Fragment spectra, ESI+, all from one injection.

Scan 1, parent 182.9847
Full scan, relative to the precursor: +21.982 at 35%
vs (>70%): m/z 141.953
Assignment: Likely inorganic or metal-containing ion. A better scan would help confirm this. Retention time: 11.4 min. Energy setting: 35.

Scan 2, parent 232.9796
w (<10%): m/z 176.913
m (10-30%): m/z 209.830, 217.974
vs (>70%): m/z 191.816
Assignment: Likely inorganic or metal-containing ion. A better scan would help confirm this. Retention time: 11.5 min. Energy setting: 35.

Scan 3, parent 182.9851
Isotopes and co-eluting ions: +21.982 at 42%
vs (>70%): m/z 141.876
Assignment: Likely inorganic or metal-containing ion. A better scan would help confirm this. Retention time: 11.5 min. Energy setting: 35.

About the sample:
Instrument: LTQ-FT (Thermo Fisher Scientific)
Sample metadata: blank injection
Project: LC-MS analysis of parsley
Repository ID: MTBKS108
